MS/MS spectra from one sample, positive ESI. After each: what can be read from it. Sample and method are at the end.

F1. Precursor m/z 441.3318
84.0814 (63, C5H10N+), 102.0917 (999, C5H12NO+), 103.0949 (54), 123.1184 (86), 128.1086 (47), 140.1433 (122, C9H18N+), 258.1700 (44, C13H24NO4+ (loss of C11H21NO)), 441.3319 (767, C24H45N2O5+ precursor)
Result: Likely formula C24H44N2O5 ([M+H]+, ion C24H45N2O5+). Likely class: Piperidines. Retention time: 101 s.
Chance of each structure for C24H44N2O5 [M+H]+: CC1(C)CC(OC(=O)CCC(=O)OC2CC(C)(C)N(CCO)C(C)(C)C2)CC(C)(C)N1 (in silico) 16%; something else 84%

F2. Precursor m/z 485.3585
102.0917 (999, C5H12NO+), 103.0961 (49), 123.1174 (90, C9H15+), 184.1695 (151, C11H22NO+ from *C1CC(C)(C)N(CCO)C(C)(C)C1), 302.1953 (160), 485.3583 (845, C26H49N2O6+ precursor)
Result: [M+H]+ of C26H48N2O6, probably CC1(C)CC(OC(=O)CCC(=O)OC2CC(C)(C)N(CCO)C(C)(C)C2)CC(C)(C)N1CCO. Likely class: Piperidines. Retention time: 104 s.
Chance of each structure for C26H48N2O6 [M+H]+: CC1(C)CC(OC(=O)CCC(=O)OC2CC(C)(C)N(CCO)C(C)(C)C2)CC(C)(C)N1CCO 72%; CCON1C(C)(C)CC(OC(=O)CCC(=O)OC2CC(C)(C)N(OCC)C(C)(C)C2)CC1(C)C 4%; something else 24%

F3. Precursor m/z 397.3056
103.1080 (53), 129.0557 (79, C6H9O3+), 140.0706 (86, C7H10NO2+), 140.1432 (403, C9H18N+), 170.0623 (51), 191.8258 (52), 258.1736 (72), 321.3486 (53), 397.3068 (999, C22H41N2O4+ precursor)
Result: Ion formula probably C22H41N2O4+. Retention time: 104 s.
Chance of each structure for C22H40N2O4 [M+H]+: bis(2,2,6,6-tetramethylpiperidin-4-yl) butanedioate, CC1(C)CC(OC(=O)CCC(=O)OC2CC(C)(C)NC(C)(C)C2)CC(C)(C)N1 21%; bis(2,2,6,6-tetramethylpiperidin-1-yl) butanedioate, CC1(C)CCCC(C)(C)N1OC(=O)CCC(=O)ON1C(C)(C)CCCC1(C)C 6%; bis(3,3,5,5-tetramethylpiperidin-4-yl) butanedioate, CC1(C)CNCC(C)(C)C1OC(=O)CCC(=O)OC1C(C)(C)CNCC1(C)C 5%; bis(1,2,2,3-tetramethylpiperidin-4-yl) butanedioate, CC1C(OC(=O)CCC(=O)OC2CCN(C)C(C)(C)C2C)CCN(C)C1(C)C 4%; CC(C(=O)OC1CC(C)(C)NC(C)(C)C1)C(=O)OC1CC(C)(C)NC(C)(C)C1 4%; something else 60%

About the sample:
Organism: Homo sapiens
MS platform: Q Exactive
Preparation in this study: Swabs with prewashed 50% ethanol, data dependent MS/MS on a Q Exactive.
Material: skin or object surface swab
Extract: 50% ethanol swab
Study: MS Group 4 Person 4.1 through 4.4
MassIVE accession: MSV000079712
